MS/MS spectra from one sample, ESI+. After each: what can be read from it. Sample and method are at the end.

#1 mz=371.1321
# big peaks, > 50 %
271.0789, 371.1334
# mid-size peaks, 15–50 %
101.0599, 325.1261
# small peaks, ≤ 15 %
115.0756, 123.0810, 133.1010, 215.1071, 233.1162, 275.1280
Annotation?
Likely formula C15H24O9 ([M+Na]+, ion C15H24NaO9+). A better scan would help confirm this. Eluted at 428 s.

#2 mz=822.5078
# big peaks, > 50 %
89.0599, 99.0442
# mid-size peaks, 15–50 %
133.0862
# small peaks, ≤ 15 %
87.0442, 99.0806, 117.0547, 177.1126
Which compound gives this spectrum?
Fragment formulas: 99.0442 C5H7O2+, 89.0599 C4H9O2+. Likely formula C37H72O18 ([M+NH4]+, ion C37H76NO18+). Eluted at 432 s.

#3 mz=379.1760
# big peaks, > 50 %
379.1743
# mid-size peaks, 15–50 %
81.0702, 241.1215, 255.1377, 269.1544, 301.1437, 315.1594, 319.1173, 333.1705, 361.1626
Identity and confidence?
Peaks explained: 319.1173 C17H19O6+, 301.1437 C18H21O4+. Likely formula C20H26O7 ([M+H]+, ion C20H27O7+). Eluted at 432 s.

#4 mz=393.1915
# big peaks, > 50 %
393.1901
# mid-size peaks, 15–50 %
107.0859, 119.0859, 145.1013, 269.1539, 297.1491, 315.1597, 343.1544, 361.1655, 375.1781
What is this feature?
Main product ions: 315.1597 C19H23O4+, 269.1539 C18H21O2+. Likely formula C21H28O7 ([M+H]+, ion C21H29O7+). Eluted at 441 s.

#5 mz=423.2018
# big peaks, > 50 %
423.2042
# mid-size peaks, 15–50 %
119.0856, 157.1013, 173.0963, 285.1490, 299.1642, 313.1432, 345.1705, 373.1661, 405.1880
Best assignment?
Peaks explained: 345.1705 C20H25O5+, 313.1432 C19H21O4+, 299.1642 C19H23O3+, 285.1490 C18H21O3+, 173.0963 C12H13O+, 119.0856 C9H11+. Likely formula C22H30O8 ([M+H]+, ion C22H31O8+). Eluted at 444 s.

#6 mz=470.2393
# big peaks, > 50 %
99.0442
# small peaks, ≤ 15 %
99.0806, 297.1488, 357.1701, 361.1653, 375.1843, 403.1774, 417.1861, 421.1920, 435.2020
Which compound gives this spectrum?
Fragment formulas: 435.2020 C23H31O8+, 357.1701 C21H25O5+, 99.0442 C5H7O2+. Ion formula probably C23H36NO9+. Eluted at 450 s.

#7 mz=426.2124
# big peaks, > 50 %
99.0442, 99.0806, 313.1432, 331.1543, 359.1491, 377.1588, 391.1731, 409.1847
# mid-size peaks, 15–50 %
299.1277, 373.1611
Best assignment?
Fragments: 377.1588 C20H25O7+, 359.1491 C20H23O6+, 99.0806 C6H11O+. Likely formula C21H28O8 ([M+NH4]+, ion C21H32NO8+). Eluted at 453 s.

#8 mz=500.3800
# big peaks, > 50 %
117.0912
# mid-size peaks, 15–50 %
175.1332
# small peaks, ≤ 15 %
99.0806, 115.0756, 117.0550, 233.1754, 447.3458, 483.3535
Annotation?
Peaks explained: 233.1754 C12H25O4+, 175.1332 C9H19O3+, 117.0912 C6H13O2+, 115.0756 C6H11O2+. [M+NH4]+ of C24H50O9, probably PPG (8), CC(O)COC(C)COC(C)COC(C)COC(C)COC(C)COC(C)COC(C)CO. Likely class: Organooxygen compounds. Eluted at 463 s.
Ranked candidates for C24H50O9 [M+NH4]+: PPG (8), CC(O)COC(C)COC(C)COC(C)COC(C)COC(C)COC(C)COC(C)CO (0.74) | OCCCOCCCOCCCOCCCOCCCOCCCOCCCOCCCO (0.05) | CC(O)COC(C)COC(C)COC(C)COCC(C)OCC(C)OCC(C)OCC(C)O (0.04) | none of these (0.17)

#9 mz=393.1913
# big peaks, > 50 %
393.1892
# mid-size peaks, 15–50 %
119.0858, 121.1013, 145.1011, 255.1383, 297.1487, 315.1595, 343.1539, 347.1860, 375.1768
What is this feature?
Fragment formulas: 315.1595 C19H23O4+, 255.1383 C17H19O2+. Likely formula C21H28O7 ([M+H]+, ion C21H29O7+). Eluted at 474 s.

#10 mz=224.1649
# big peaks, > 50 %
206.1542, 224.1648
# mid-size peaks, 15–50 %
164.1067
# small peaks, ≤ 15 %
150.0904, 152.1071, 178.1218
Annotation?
Peaks explained: 206.1542 C13H20NO+, 164.1067 C10H14NO+, 152.1071 C9H14NO+. Likely formula C13H21NO2 ([M+H]+, ion C13H22NO2+). Eluted at 481 s.

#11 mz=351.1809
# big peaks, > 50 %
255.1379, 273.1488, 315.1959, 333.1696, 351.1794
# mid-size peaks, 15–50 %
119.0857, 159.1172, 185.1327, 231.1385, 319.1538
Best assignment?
Assigned ions: 333.1696 C19H25O5+, 273.1488 C17H21O3+, 255.1379 C17H19O2+, 231.1385 C15H19O2+, 159.1172 C12H15+, 119.0857 C9H11+. Likely formula C19H26O6 ([M+H]+, ion C19H27O6+). Eluted at 488 s.

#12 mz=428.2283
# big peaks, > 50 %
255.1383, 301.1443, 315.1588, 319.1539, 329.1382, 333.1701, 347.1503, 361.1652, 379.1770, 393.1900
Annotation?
Main product ions: 361.1652 C20H25O6+, 333.1701 C19H25O5+, 301.1443 C18H21O4+. Likely formula C21H30O8 ([M+NH4]+, ion C21H34NO8+). Eluted at 496 s.

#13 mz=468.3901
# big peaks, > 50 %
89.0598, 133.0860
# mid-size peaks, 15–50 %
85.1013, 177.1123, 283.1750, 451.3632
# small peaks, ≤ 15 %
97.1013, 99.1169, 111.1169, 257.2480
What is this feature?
Fragments: 451.3632 C24H51O7+, 85.1013 C6H13+. Likely formula C24H50O7 ([M+NH4]+, ion C24H54NO7+). Likely class: Organooxygen compounds. Eluted at 636 s.
Ranked candidates for C24H50O7 [M+NH4]+: Hexaethylene glycol monododecyl ether, CCCCCCCCCCCCOCCOCCOCCOCCOCCOCCO (0.38) | CCCCCCCCCCC(C)OCCOCCOCCOCCOCCOCCO (in silico) (0.05) | none of these (0.57)

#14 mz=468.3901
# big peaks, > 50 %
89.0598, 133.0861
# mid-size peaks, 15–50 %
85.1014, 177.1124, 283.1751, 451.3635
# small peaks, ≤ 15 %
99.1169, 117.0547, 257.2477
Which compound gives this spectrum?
Assigned ions: 451.3635 C24H51O7+, 283.1751 C12H27O7+, 257.2477 C16H33O2+, 117.0547 C5H9O3+, 99.1169 C7H15+, 85.1014 C6H13+. Likely formula C24H50O7 ([M+NH4]+, ion C24H54NO7+). Likely class: Organooxygen compounds. Eluted at 643 s.
Ranked candidates for C24H50O7 [M+NH4]+: Hexaethylene glycol monododecyl ether, CCCCCCCCCCCCOCCOCCOCCOCCOCCOCCO (0.38) | CCCCCCCCCCC(C)OCCOCCOCCOCCOCCOCCO (in silico) (0.05) | none of these (0.57)

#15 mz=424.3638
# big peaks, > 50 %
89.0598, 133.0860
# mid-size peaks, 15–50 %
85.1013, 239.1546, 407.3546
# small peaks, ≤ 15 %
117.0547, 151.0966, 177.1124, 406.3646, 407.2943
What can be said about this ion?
Peaks explained: 151.0966 C6H15O4+, 117.0547 C5H9O3+, 85.1013 C6H13+. [M+NH4]+ of C22H46O6; probably Laureth-5, CCCCCCCCCCCCOCCOCCOCCOCCOCCO or a near isomer. Likely class: Organooxygen compounds. Eluted at 644 s.
Ranked candidates for C22H46O6 [M+NH4]+: Laureth-5, CCCCCCCCCCCCOCCOCCOCCOCCOCCO (0.78) | none of these (0.22)

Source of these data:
Study organism: Coral reef
Sample: material: seawater exudate (dissolved organic matter); setting: coral reef, Mo'orea (mesocosm incubation)
Data set: IIN - Coral Reef Metabolites Moorea
